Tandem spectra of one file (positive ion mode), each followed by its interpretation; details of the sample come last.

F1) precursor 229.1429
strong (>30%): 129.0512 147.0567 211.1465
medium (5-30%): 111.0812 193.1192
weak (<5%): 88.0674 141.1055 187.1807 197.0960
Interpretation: The ion is C12H21O4+. This scan alone may not settle the call. Much of the strong signal is not assigned to this ion. Eluted at 471 s.

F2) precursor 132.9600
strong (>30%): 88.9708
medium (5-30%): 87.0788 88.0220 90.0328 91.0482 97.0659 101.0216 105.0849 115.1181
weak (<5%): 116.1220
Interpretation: Reads as inorganic or metal-containing ion. This scan alone may not settle the call. Confidence 0.78. Eluted at 471 s.

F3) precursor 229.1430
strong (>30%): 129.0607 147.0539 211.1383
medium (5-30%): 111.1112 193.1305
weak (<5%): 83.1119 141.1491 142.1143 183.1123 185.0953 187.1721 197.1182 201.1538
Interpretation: Tentative composition C12H21O4+. This scan alone may not settle the call. Much of the strong signal is not assigned to this ion. Eluted at 472 s.

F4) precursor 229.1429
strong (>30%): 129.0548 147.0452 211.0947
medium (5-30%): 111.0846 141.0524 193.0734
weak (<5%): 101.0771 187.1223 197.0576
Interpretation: Tentative composition C12H21O4+. This scan alone may not settle the call. Much of the strong signal is not assigned to this ion. Eluted at 472 s.

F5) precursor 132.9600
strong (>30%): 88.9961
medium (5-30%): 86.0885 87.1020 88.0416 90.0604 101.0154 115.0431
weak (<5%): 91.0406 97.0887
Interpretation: Reads as inorganic or metal-containing ion. This scan alone may not settle the call. Confidence 0.78. Eluted at 473 s.

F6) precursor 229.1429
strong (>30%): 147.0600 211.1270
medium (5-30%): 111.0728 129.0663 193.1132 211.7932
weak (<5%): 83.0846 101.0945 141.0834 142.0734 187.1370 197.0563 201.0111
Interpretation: Tentative composition C12H21O4+. This scan alone may not settle the call. Much of the strong signal is not assigned to this ion. Eluted at 473 s.

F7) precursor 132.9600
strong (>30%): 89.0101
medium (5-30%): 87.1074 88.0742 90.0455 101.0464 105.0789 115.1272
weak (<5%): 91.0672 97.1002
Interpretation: Reads as inorganic or metal-containing ion. This scan alone may not settle the call. Confidence 0.78. Eluted at 474 s.

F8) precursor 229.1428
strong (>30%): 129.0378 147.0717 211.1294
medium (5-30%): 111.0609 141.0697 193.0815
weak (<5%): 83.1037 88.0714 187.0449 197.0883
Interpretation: Tentative composition C12H21O4+. This scan alone may not settle the call. Eluted at 474 s.

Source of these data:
Organism or sample type: Homo sapiens
MS platform: LTQ Orbitrap Velos (Thermo Scientific)
Study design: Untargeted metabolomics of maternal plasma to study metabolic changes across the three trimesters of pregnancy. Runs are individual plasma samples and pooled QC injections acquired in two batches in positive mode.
Sample: material: maternal plasma
Study: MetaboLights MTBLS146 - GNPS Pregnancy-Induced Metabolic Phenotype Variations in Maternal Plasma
